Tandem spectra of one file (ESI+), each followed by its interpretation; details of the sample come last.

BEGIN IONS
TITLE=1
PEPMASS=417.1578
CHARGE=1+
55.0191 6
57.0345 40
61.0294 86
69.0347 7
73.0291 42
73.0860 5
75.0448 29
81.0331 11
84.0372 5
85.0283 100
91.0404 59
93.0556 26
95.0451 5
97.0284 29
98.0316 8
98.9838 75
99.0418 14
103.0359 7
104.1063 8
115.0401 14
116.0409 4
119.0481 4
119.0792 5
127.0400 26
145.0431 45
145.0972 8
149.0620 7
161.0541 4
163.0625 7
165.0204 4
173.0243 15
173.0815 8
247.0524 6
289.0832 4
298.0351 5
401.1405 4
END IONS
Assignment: Ion formula C15H29O13+; adduct and structure open. A better scan would help confirm this. Retention 1.3 min.

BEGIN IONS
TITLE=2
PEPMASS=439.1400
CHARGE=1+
277.0890 81 C9H18NaO8+
278.0906 7
439.1397 100 C15H28NaO13+ (precursor)
END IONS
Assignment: Likely formula C15H28O13 ([M+Na]+, ion C15H28NaO13+). Class: Glycerolipids. (p = 0.86). Retention 1.4 min.

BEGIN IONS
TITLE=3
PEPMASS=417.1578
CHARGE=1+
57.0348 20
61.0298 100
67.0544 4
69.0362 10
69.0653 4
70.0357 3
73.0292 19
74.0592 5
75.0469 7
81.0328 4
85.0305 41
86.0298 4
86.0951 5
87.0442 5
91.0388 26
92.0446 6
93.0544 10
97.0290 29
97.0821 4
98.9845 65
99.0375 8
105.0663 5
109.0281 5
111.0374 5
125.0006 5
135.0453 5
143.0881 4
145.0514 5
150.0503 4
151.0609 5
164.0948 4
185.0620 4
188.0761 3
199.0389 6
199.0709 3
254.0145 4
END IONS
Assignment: Ion formula C15H29O13+; adduct and structure open. A better scan would help confirm this. Retention 1.4 min.

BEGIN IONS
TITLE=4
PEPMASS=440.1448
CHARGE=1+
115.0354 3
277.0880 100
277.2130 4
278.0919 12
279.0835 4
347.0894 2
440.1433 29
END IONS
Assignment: Likely formula C15H28O13 ([M+Na]+, ion C15H28NaO13+). Class: Glycerolipids. The selected precursor is its M+1 isotope peak. (p = 0.76). Retention 1.5 min.

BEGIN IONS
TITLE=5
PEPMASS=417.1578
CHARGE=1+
57.0346 31
61.0282 56 C2H5O2+
69.0327 6 C4H5O+
71.0494 8 C4H7O+
73.0305 23
75.0462 19
85.0284 79 C4H5O2+
85.0796 10
85.1022 7
91.0390 100 C3H7O3+
92.0431 7
93.0547 49 C3H9O3+
97.0258 35
97.0615 10
98.9841 52
99.0422 28
103.0391 7 C4H7O3+
109.0296 6
115.0405 11
127.0345 28
145.0480 93 C6H9O4+
145.1362 6
146.0492 10
163.0579 55
167.0668 7
173.0211 23
195.0627 5 C10H11O4+
201.0857 7
201.1258 6 C14H17O+
209.0123 7
231.0597 5
244.1495 6
247.0602 11
259.0919 7
275.0551 8
383.0385 6
END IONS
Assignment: Likely formula C15H28O13 ([M+H]+, ion C15H29O13+). Class: Glycerolipids. A better scan would help confirm this. (p = 0.90). Retention 1.4 min.

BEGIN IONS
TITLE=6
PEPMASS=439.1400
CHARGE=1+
277.0882 16 C9H18NaO8+
278.0912 1
439.1403 100 C15H28NaO13+ (precursor)
END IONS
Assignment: Likely formula C15H28O13 ([M+Na]+, ion C15H28NaO13+). Class: Glycerolipids. (p = 0.86). Retention 1.4 min.

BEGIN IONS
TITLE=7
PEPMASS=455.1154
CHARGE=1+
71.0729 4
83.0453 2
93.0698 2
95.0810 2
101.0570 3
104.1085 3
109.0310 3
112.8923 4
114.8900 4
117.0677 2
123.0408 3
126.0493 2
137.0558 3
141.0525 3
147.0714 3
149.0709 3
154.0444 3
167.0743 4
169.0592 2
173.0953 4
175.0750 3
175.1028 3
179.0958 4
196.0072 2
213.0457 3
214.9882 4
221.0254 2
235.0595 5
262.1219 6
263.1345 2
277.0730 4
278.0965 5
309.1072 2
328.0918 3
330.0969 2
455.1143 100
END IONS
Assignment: Tentative composition C15H28KO13+. Another ion of the same compound would help confirm this. Retention 1.4 min.

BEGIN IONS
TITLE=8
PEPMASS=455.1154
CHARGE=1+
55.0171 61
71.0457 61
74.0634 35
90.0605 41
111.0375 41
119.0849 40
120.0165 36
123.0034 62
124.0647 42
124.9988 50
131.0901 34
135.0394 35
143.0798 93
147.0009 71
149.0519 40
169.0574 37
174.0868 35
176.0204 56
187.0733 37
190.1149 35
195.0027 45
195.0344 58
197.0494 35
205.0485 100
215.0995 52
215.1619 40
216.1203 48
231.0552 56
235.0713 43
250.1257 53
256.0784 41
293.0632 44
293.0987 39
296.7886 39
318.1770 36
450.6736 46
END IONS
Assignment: Tentative composition C15H28KO13+. Another ion of the same compound would help confirm this. Much of the strong signal is not assigned to this ion. Retention 1.4 min.

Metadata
Sample origin: Sarcandra hainanensis
MS platform: 6520B Q-TOF LC/MS
Material: plant extract
Study: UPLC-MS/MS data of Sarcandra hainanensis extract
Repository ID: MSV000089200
